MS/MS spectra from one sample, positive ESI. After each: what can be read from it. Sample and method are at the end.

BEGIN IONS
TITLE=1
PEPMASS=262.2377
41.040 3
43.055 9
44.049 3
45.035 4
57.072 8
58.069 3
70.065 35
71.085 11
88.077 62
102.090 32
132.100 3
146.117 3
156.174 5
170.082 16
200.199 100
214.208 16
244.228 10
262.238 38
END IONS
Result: Ion formula probably C14H32NO3+. The call may need more than this one scan. Some main peaks are unassigned, so the spectrum may be mixed. Retention time: 79 s.

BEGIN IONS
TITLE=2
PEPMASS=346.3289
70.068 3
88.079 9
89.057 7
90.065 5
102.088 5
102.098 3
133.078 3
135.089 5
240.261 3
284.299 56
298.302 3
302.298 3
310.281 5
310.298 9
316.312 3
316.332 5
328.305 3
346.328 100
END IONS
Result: Composition C20H44NO3+; not identified further. A better scan would help confirm this. Retention time: 72 s.

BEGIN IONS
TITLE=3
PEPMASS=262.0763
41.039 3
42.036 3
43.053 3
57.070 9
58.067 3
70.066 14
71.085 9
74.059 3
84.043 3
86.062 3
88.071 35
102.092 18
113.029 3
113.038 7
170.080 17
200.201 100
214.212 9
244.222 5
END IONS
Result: Small ions: 113.038 C9H5+, 102.092 C5H12NO+, 70.066 C4H8N+, 57.070 C4H9+. Formula: undetermined. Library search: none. The spectrum may be mixed. Retention time: 70 s.

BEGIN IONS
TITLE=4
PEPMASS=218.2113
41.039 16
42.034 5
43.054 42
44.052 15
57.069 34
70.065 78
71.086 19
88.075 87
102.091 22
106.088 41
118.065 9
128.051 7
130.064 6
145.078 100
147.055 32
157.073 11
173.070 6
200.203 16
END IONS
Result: Small ions: 88.075 C4H10NO+, 71.086 C5H11+, 57.069 C4H9+, 43.054 C3H7+. Formula: undetermined. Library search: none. Retention time: 80 s.

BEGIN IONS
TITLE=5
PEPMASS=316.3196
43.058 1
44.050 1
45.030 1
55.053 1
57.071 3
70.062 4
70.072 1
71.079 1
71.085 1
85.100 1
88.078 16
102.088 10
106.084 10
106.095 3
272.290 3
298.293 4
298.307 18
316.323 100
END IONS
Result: Composition C19H42NO2+; not identified further. A better scan would help confirm this. Retention time: 67 s.

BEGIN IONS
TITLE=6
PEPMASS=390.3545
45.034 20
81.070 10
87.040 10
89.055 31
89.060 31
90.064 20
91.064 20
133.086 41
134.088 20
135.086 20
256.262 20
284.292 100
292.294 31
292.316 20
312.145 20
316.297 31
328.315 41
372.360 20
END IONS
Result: Small ions: 89.060 C4H9O2+, 45.034 C2H5O+. Formula: undetermined. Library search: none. Retention time: 74 s.

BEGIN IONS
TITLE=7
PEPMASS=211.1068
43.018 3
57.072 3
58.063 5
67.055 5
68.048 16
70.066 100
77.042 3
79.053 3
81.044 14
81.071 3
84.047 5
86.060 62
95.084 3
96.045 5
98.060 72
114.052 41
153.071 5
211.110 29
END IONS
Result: Tentatively Cyclic-Pro-hyp, O=C1C2CC(O)CN2C(=O)C2CCCN12 or a related isomer (C10H14N2O3, [M+H]+). Likely class: Carboxylic acids and derivatives. Estimated probability 0.57. Retention time: 74 s.
Annotated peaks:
67.055 = C5H7+ loss of C5H8N2O3
68.048 = C4H6N+ loss of C6H9NO3
70.066 = C4H8N+ loss of C6H7NO3
81.044 = C4H5N2+ loss of C6H10O3
86.060 = C4H8NO+ loss of C6H7NO2
96.045 = C5H6NO+ loss of C5H9NO2
98.060 = C5H8NO+ loss of C5H7NO2
211.110 = C10H15N2O3+ precursor
Candidates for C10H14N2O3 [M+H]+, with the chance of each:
Cyclic-Pro-hyp, O=C1C2CC(O)CN2C(=O)C2CCCN12 0.57
other 0.43

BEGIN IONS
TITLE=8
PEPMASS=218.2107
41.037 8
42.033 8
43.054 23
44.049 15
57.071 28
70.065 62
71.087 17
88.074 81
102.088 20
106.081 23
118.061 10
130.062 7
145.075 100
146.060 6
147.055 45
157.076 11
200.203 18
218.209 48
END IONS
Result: Ion C12H28NO2+, likely [M+H]+ of C12H27NO2; structure open. Some main peaks are unassigned, so the spectrum may be mixed. Retention time: 77 s.

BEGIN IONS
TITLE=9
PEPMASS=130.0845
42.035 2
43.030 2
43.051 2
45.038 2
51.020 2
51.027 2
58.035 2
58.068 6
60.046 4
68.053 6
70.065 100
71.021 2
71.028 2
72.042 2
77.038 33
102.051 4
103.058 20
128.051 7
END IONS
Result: Precursor loses C2H4O2 to 70.065. Small ions: 70.065 C4H8N+. Formula: undetermined. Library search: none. The spectrum may be mixed. Retention time: 67 s.

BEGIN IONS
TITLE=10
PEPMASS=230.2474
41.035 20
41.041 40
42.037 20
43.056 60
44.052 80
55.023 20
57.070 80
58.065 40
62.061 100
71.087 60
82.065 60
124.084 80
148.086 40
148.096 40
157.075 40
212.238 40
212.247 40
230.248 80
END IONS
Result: Composition C14H32NO+; not identified further. Some main peaks are unassigned, so the spectrum may be mixed. Retention time: 73 s.

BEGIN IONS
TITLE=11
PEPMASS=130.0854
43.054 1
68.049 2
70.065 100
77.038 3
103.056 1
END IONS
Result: Ion formula probably C6H12NO2+. Estimated probability 0.88. Retention time: 77 s.
Annotated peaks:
70.065 = C4H8N+ loss of C2H4O2
Candidates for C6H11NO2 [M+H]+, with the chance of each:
O=C(O)CC1CCCN1 0.09
Methyl D-prolinate, COC(=O)C1CCCN1 0.06
other 0.85

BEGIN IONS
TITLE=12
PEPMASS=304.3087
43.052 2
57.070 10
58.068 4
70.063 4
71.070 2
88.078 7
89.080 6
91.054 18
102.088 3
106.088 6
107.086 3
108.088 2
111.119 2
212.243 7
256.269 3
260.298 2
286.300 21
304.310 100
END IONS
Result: Precursor loses H2O to 286.300. Small ions: 57.070 C4H9+. Formula: undetermined. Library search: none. Retention time: 72 s.

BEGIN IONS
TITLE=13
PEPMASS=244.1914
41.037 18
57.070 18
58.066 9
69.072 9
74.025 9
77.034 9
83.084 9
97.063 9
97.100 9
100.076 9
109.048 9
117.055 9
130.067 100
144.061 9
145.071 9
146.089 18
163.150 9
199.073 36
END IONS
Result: Small ions: 100.076 C5H10NO+, 97.100 C7H13+, 58.066 C3H8N+, 57.070 C4H9+, 41.037 C3H5+. Formula: undetermined. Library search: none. The spectrum may be mixed. Retention time: 69 s.

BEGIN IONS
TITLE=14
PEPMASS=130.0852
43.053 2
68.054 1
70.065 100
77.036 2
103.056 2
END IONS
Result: Ion formula probably C6H12NO2+. Estimated probability 0.88. Retention time: 71 s.
Annotated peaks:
70.065 = C4H8N+ loss of C2H4O2
Candidates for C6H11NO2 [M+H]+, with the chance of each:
O=C(O)CC1CCCN1 0.09
Methyl D-prolinate, COC(=O)C1CCCN1 0.06
other 0.85

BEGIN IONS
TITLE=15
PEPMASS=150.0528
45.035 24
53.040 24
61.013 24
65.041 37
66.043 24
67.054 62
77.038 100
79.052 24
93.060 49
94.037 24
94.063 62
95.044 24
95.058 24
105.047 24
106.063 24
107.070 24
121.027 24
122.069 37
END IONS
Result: Precursor loses CO2 to 106.063. Formula: undetermined. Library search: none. Retention time: 79 s.

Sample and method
Source: Homo sapiens
MS platform: ABI Sciex 6600 TripleTOF
Study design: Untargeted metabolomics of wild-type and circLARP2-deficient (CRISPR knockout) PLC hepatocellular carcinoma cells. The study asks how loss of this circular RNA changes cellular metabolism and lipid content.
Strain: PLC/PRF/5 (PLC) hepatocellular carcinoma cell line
Genotype: circLARP2 knockout
Material: Cultured cells
This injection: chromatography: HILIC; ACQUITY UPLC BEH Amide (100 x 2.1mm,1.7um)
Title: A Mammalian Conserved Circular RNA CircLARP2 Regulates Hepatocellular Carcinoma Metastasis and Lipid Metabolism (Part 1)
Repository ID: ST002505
